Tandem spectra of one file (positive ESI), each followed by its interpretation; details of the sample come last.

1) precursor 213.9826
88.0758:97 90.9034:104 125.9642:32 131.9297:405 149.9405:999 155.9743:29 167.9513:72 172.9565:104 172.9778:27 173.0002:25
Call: Likely inorganic or metal-containing ion. Retention time: 618 s.

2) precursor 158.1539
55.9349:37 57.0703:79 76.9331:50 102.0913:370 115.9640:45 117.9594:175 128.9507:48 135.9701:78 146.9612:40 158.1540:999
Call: C9H20NO+; most likely C9H19NO as [M+H]+. No structure assigned. Retention time: 619 s.

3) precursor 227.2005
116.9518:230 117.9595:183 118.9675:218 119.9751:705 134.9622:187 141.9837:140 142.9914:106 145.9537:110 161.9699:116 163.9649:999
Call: Ion formula probably C14H27O2+. This scan alone may not settle the call. Some main peaks are unassigned, so the spectrum may be mixed. Retention time: 627 s.

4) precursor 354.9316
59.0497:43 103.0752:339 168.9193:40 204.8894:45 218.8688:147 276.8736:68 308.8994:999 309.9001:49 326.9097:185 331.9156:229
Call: Likely inorganic or metal-containing ion. Retention time: 630 s.

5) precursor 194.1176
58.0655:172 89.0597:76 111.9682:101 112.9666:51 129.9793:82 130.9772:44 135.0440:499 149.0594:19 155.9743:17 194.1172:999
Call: C11H16NO2+; most likely C11H15NO2 as [M+H]+. No structure assigned. This scan alone may not settle the call. Retention time: 633 s.

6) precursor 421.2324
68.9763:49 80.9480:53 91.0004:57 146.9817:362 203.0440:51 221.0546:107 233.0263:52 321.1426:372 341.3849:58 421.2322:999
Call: Tentatively Tri(butoxyethyl)phosphate, CCCCOCCOP(=O)(OCCOCCCC)OCCOCCCC (C18H39O7P, [M+Na]+). Retention time: 634 s.
Chance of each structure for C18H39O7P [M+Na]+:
- Tri(butoxyethyl)phosphate, CCCCOCCOP(=O)(OCCOCCCC)OCCOCCCC (0.70)
- none of these (0.30)

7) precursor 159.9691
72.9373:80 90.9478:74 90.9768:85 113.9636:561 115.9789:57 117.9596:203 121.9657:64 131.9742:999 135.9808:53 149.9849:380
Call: Likely inorganic or metal-containing ion. Retention time: 636 s.

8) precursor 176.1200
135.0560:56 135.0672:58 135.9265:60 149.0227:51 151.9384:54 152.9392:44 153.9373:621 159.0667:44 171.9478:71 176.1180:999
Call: Likely inorganic or metal-containing ion. Retention time: 637 s.

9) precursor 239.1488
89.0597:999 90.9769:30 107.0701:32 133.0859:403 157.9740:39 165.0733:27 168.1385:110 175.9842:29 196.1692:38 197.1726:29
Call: Likely pentaethylene glycol, OCCOCCOCCOCCOCCO (C10H22O6, [M+H]+). Likely class: Organooxygen compounds. This scan alone may not settle the call. Retention time: 640 s.
Chance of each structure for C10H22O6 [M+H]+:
- pentaethylene glycol, OCCOCCOCCOCCOCCO (0.84)
- none of these (0.16)

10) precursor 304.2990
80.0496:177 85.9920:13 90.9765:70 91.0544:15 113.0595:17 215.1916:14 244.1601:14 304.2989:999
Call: [M]+ of C21H38N; probably Cetylpyridinium, CCCCCCCCCCCCCCCC[n+]1ccccc1 or a near isomer. Likely class: Pyridines and derivatives. Retention time: 642 s.
Chance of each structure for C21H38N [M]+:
- Cetylpyridinium, CCCCCCCCCCCCCCCC[n+]1ccccc1 (0.45)
- none of these (0.55)

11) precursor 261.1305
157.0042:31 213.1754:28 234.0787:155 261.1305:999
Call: Composition C10H22NaO6+; not identified further. Another ion of the same compound would help confirm this. Retention time: 642 s.

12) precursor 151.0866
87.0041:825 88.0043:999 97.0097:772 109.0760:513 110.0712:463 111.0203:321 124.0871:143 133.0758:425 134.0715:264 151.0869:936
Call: C8H11N2O+; most likely C8H10N2O as [M+H]+. No structure assigned. Retention time: 648 s.

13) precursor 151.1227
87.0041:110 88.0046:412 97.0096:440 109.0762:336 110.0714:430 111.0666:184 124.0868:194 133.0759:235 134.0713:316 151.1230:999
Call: Ion formula probably C9H15N2+. The call may need more than this one scan. Retention time: 674 s.

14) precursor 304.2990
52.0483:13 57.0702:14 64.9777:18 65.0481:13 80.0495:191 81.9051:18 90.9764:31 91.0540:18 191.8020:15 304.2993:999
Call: [M]+ of C21H38N; probably Cetylpyridinium, CCCCCCCCCCCCCCCC[n+]1ccccc1 or a near isomer. Likely class: Pyridines and derivatives. Retention time: 698 s.
Chance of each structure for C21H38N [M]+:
- Cetylpyridinium, CCCCCCCCCCCCCCCC[n+]1ccccc1 (0.85)
- none of these (0.15)

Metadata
Acquired on: Q Exactive
This injection: method: C18 reversed-phase, positive mode, Q Exactive; run type: blank
Study: SEED - - part 1 Jan 2018
